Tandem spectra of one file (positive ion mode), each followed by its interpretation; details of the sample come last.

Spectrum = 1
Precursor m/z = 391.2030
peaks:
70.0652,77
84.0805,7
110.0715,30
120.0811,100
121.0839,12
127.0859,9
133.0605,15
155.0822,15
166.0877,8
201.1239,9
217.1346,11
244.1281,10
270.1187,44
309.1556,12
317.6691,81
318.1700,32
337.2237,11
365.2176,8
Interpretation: By mass alone: 120.0811 C8H10N+, 84.0805 C5H10N+, 70.0652 C4H8N+. Possible markers: 120.0811 (phenylalanine immonium), 70.0652 (proline immonium). RT 3.8 min.

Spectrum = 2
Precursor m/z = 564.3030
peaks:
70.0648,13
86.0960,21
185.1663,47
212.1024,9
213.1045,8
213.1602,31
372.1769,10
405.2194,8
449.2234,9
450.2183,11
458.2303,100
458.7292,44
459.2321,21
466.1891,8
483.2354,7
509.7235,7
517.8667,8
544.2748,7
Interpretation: Ion formula probably C27H42N5O8+. This ion alone may not settle the call. (p = 0.86). RT 3.8 min.
Peak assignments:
- 70.0648 C4H8N+
- 86.0960 C5H12N+
- 185.1663 C10H21N2O+
- 212.1024 C9H14N3O3+
- 213.1045 C13H13N2O+
- 213.1602 C11H21N2O2+
- 372.1769 C16H26N3O7+
- 405.2194 C25H29N2O3+
- 450.2183 C26H30N2O5+•
- 458.2303 C24H32N3O6+

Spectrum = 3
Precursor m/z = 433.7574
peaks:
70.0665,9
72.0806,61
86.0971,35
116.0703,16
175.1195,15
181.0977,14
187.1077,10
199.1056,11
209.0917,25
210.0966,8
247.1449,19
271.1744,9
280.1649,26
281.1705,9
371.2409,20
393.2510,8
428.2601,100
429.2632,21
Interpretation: By mass alone: 116.0703 C5H10NO2+, 86.0971 C5H12N+, 72.0806 C4H10N+, 70.0665 C4H8N+. Possible markers: 86.0971 (leucine or isoleucine immonium). RT 3.8 min.

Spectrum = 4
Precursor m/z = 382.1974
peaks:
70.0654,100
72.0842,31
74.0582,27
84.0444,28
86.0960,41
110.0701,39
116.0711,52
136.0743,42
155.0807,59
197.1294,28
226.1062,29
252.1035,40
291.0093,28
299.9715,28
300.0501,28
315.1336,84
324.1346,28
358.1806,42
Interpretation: By mass alone: 116.0711 C5H10NO2+, 86.0960 C5H12N+, 84.0444 C4H6NO+, 70.0654 C4H8N+. Possible markers: 86.0960 (leucine or isoleucine immonium), 84.0444 (glutamate or glutamine fragment), 70.0654 (proline immonium). RT 3.8 min.

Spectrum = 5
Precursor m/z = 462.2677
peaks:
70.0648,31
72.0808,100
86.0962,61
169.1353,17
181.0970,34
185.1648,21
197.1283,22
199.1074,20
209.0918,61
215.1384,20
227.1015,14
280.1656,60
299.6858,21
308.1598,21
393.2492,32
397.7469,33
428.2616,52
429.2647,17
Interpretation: By mass alone: 169.1353 C9H17N2O+, 86.0962 C5H12N+, 72.0808 C4H10N+, 70.0648 C4H8N+. Possible markers: 86.0962 (leucine or isoleucine immonium), 70.0648 (proline immonium). RT 3.9 min.

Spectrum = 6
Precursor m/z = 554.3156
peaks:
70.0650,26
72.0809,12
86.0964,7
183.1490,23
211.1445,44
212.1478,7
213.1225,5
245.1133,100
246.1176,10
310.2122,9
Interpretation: C26H44N5O8+; most likely C26H43N5O8 as [M+H]+. No structure assigned. A better scan would help confirm this. (p = 0.89). RT 3.9 min.
Peak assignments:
- 70.0650 C4H8N+
- 72.0809 C4H10N+
- 86.0964 C5H12N+
- 183.1490 C10H19N2O+
- 211.1445 C11H19N2O2+
- 245.1133 C10H17N2O5+
- 310.2122 C16H28N3O3+

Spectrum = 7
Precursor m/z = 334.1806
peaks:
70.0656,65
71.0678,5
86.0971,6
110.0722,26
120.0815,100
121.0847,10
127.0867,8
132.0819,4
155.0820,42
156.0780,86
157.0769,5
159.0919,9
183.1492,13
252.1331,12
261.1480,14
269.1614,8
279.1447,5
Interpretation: By mass alone: 159.0919 C10H11N2+, 120.0815 C8H10N+, 86.0971 C5H12N+, 70.0656 C4H8N+. Possible markers: 120.0815 (phenylalanine immonium), 70.0656 (proline immonium). RT 3.9 min.

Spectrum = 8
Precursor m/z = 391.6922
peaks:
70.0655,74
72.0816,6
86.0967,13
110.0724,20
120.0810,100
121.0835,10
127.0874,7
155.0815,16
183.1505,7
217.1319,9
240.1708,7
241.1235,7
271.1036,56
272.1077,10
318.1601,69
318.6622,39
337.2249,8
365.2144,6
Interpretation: By mass alone: 127.0874 C6H11N2O+, 120.0810 C8H10N+, 86.0967 C5H12N+, 72.0816 C4H10N+, 70.0655 C4H8N+. Possible markers: 120.0810 (phenylalanine immonium), 70.0655 (proline immonium). RT 3.9 min.

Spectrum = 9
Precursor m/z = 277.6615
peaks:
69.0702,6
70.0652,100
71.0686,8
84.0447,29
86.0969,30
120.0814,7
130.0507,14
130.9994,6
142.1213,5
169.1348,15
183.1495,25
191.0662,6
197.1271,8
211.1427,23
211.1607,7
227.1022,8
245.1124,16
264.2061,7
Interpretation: By mass alone: 70.0652 C4H8N+, 69.0702 C5H9+. Possible markers: 70.0652 (proline immonium). RT 3.9 min.

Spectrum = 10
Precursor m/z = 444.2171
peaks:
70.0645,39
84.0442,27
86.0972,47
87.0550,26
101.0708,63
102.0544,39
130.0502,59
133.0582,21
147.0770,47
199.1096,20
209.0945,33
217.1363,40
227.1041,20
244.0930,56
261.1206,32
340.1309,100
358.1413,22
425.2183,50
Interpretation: By mass alone: 130.0502 C5H8NO3+, 102.0544 C4H8NO2+, 101.0708 C4H9N2O+, 87.0550 C3H7N2O+, 86.0972 C5H12N+, 84.0442 C4H6NO+, 70.0645 C4H8N+. Possible markers: 86.0972 (leucine or isoleucine immonium), 84.0442 (glutamate or glutamine fragment), 70.0645 (proline immonium). RT 4.0 min.

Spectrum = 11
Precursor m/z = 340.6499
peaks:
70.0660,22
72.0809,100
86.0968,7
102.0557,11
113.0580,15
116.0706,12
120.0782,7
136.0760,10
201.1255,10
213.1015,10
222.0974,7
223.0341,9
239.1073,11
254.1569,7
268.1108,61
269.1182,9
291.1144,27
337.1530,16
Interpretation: By mass alone: 116.0706 C5H10NO2+, 102.0557 C4H8NO2+, 86.0968 C5H12N+, 72.0809 C4H10N+, 70.0660 C4H8N+. Possible markers: 70.0660 (proline immonium). RT 4.0 min.

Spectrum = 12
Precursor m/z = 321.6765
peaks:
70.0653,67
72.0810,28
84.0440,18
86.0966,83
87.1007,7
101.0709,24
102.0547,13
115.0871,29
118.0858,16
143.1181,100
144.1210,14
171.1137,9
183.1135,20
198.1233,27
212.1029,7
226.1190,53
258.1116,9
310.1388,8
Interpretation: By mass alone: 118.0858 C5H12NO2+, 115.0871 C5H11N2O+, 102.0547 C4H8NO2+, 101.0709 C4H9N2O+, 86.0966 C5H12N+, 84.0440 C4H6NO+, 72.0810 C4H10N+, 70.0653 C4H8N+. Possible markers: 86.0966 (leucine or isoleucine immonium), 84.0440 (glutamate or glutamine fragment), 70.0653 (proline immonium). RT 4.0 min.

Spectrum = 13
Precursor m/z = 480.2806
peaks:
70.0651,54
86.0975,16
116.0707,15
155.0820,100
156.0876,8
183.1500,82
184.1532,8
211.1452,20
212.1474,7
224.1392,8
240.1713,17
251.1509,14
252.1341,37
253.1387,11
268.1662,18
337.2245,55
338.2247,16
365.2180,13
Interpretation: [M+H]+ of C23H37N5O6; a weak lead is CCC(C)C(NC(=O)C1CCCN1C(=O)CNC(=O)C1CCCN1)C(=O)N1CCCC1C(=O)O or something close to it. Likely class: Polypeptides. (p = 0.54). RT 4.0 min.
Candidates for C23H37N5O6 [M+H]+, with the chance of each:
- CCC(C)C(NC(=O)C1CCCN1C(=O)CNC(=O)C1CCCN1)C(=O)N1CCCC1C(=O)O: 0.54
- CC(C)CC(NC(=O)C1CCCN1C(=O)CNC(=O)C1CCCN1)C(=O)N1CCCC1C(=O)O (in silico): 0.03
- other: 0.43
Peak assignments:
- 70.0651 C4H8N+
- 86.0975 C5H12N+
- 116.0707 C5H10NO2+
- 155.0820 C7H11N2O2+
- 183.1500 C10H19N2O+
- 211.1452 C11H19N2O2+
- 224.1392 C11H18N3O2+
- 240.1713 C12H22N3O2+
- 252.1341 C12H18N3O3+
- 268.1662 C13H22N3O3+
- 337.2245 C17H29N4O3+
- 338.2247 C21H28N3O+
- 365.2180 C18H29N4O4+

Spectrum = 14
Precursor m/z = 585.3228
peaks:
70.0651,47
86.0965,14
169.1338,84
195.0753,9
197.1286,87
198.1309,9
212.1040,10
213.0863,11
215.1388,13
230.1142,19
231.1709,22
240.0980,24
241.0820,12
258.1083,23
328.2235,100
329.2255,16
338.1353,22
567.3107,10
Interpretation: [M+H]+ of C26H44N6O9; a weak lead is CC(C)CC(NC(=O)C(NC(=O)C1CCCN1C(=O)C(CCC(=O)O)NC(=O)C(N)CCC(N)=O)C(C)C)C(=O)O or something close to it. Likely class: Carboxylic acids and derivatives. (p = 0.50). RT 4.0 min.
Candidates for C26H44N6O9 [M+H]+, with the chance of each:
- CC(C)CC(NC(=O)C(NC(=O)C1CCCN1C(=O)C(CCC(=O)O)NC(=O)C(N)CCC(N)=O)C(C)C)C(=O)O: 0.34
- other: 0.66
Peak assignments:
- 70.0651 C4H8N+
- 86.0965 C5H12N+
- 169.1338 C9H17N2O+
- 197.1286 C10H17N2O2+
- 212.1040 C9H14N3O3+
- 215.1388 C10H19N2O3+
- 230.1142 C9H16N3O4+
- 231.1709 C11H23N2O3+
- 240.0980 C10H14N3O4+
- 241.0820 C10H13N2O5+
- 258.1083 C10H16N3O5+
- 328.2235 C16H30N3O4+
- 338.1353 C15H20N3O6+

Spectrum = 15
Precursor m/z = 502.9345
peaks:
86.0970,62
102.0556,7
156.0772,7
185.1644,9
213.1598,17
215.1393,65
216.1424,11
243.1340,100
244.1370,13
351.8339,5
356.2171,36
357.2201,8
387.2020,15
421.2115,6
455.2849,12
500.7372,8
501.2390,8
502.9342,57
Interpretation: By mass alone: 102.0556 C4H8NO2+, 86.0970 C5H12N+. Possible markers: 86.0970 (leucine or isoleucine immonium). RT 4.0 min.

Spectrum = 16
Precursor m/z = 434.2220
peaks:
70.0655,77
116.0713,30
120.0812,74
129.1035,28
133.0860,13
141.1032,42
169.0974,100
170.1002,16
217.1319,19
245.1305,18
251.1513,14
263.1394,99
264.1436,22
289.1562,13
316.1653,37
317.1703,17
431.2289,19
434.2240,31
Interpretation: By mass alone: 141.1032 C7H13N2O+, 129.1035 C6H13N2O+, 120.0812 C8H10N+, 116.0713 C5H10NO2+, 70.0655 C4H8N+. Possible markers: 120.0812 (phenylalanine immonium), 70.0655 (proline immonium). RT 4.0 min.

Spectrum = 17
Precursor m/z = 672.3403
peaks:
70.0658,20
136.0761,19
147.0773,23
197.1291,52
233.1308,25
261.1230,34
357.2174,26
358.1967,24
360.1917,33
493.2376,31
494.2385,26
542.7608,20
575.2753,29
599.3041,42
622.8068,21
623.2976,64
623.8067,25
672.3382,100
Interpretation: Ion formula probably C37H46N5O7+. (p = 0.57). RT 4.0 min.
Peak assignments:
- 70.0658 C4H8N+
- 136.0761 C8H10NO+
- 147.0773 C5H11N2O3+
- 197.1291 C10H17N2O2+
- 233.1308 C13H17N2O2+
- 357.2174 C21H29N2O3+
- 358.1967 C16H28N3O6+
- 360.1917 C19H26N3O4+
- 494.2385 C26H32N5O5+
- 575.2753 C33H39N2O7+
- 672.3382 precursor

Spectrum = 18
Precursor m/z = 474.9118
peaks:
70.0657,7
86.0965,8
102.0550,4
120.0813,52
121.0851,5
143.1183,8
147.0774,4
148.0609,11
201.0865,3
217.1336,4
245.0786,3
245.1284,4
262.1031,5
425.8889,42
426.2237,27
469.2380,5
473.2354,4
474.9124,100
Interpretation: By mass alone: 120.0813 C8H10N+, 102.0550 C4H8NO2+, 86.0965 C5H12N+, 70.0657 C4H8N+. Possible markers: 120.0813 (phenylalanine immonium), 86.0965 (leucine or isoleucine immonium). RT 4.1 min.

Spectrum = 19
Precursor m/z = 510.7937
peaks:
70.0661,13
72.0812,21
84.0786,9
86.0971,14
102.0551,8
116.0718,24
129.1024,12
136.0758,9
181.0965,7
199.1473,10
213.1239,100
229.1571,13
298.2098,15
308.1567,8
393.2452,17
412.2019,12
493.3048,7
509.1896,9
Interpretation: By mass alone: 116.0718 C5H10NO2+, 102.0551 C4H8NO2+, 86.0971 C5H12N+, 72.0812 C4H10N+, 70.0661 C4H8N+. RT 4.1 min.

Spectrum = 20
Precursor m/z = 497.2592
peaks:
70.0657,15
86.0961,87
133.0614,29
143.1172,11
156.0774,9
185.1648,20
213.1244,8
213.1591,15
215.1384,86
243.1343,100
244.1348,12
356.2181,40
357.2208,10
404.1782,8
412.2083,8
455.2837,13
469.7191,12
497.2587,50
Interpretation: By mass alone: 86.0961 C5H12N+, 70.0657 C4H8N+. Possible markers: 86.0961 (leucine or isoleucine immonium). RT 4.1 min.

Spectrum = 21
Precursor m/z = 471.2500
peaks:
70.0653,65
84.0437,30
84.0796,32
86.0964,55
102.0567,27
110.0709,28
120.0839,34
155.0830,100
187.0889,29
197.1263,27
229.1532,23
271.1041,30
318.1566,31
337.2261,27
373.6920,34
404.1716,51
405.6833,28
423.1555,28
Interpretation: By mass alone: 110.0709 C5H8N3+, 86.0964 C5H12N+, 70.0653 C4H8N+. Possible markers: 110.0709 (histidine immonium), 86.0964 (leucine or isoleucine immonium), 70.0653 (proline immonium). RT 4.1 min.

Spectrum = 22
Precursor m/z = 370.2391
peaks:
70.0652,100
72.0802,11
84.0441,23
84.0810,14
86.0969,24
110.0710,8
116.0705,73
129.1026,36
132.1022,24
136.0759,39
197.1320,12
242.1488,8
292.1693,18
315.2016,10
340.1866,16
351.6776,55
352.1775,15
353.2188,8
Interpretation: By mass alone: 116.0705 C5H10NO2+, 110.0710 C5H8N3+, 86.0969 C5H12N+, 84.0810 C5H10N+, 84.0441 C4H6NO+, 72.0802 C4H10N+, 70.0652 C4H8N+. Possible markers: 86.0969 (leucine or isoleucine immonium), 84.0441 (glutamate or glutamine fragment), 70.0652 (proline immonium). RT 4.1 min.

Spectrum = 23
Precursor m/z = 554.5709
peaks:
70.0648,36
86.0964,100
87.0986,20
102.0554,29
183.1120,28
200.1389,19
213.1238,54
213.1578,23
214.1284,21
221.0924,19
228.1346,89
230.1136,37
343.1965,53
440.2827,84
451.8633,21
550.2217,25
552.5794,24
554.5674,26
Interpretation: By mass alone: 102.0554 C4H8NO2+, 86.0964 C5H12N+, 70.0648 C4H8N+. Possible markers: 86.0964 (leucine or isoleucine immonium), 70.0648 (proline immonium). RT 4.1 min.

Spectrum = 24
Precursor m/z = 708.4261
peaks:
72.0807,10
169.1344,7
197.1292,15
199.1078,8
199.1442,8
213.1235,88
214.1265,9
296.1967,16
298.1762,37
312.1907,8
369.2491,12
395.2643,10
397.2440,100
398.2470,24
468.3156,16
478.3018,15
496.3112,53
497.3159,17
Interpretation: [M+H]+ of C34H57N7O9; probably CC(C)C(NC(=O)C(NC(=O)C1CCCN1C(=O)C(N)C(C)O)C(C)C)C(=O)NC(C(=O)N1CCCC1C(=O)N1CCCC1C(=O)O)C(C)C or a near isomer. Likely class: Polypeptides. (p = 0.79). RT 4.2 min.
Candidates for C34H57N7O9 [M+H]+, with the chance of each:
- CC(C)C(NC(=O)C(NC(=O)C1CCCN1C(=O)C(N)C(C)O)C(C)C)C(=O)NC(C(=O)N1CCCC1C(=O)N1CCCC1C(=O)O)C(C)C: 0.79
- other: 0.21
Peak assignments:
- 72.0807 C4H10N+
- 169.1344 C9H17N2O+
- 197.1292 C10H17N2O2+
- 199.1078 C9H15N2O3+
- 199.1442 C10H19N2O2+
- 213.1235 C10H17N2O3+
- 298.1762 C14H24N3O4+
- 496.3112 C19H42N7O8+

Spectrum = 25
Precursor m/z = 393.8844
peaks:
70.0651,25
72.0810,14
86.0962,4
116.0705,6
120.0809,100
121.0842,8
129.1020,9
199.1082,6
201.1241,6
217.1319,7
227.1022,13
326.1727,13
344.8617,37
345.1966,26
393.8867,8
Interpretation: By mass alone: 120.0809 C8H10N+, 116.0705 C5H10NO2+, 72.0810 C4H10N+, 70.0651 C4H8N+. Possible markers: 120.0809 (phenylalanine immonium), 70.0651 (proline immonium). RT 4.2 min.

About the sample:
Organism or sample type: Penicillium camemberti
Acquired on: impact
Preparation in this study: Fungi grown alone on cheese curd agar; UPLC C18 gradient 10-100% acetonitrile over 12 min, held at 100% for 2 min; MS2 on qTOF (Bruker impact).
Strain: SAM3
Treatment: monoculture (no partner)
Medium: cheese curd agar
Data set: Fungi IKproject pooledbiologicalreplicates MS2
Tags: fungi
Repository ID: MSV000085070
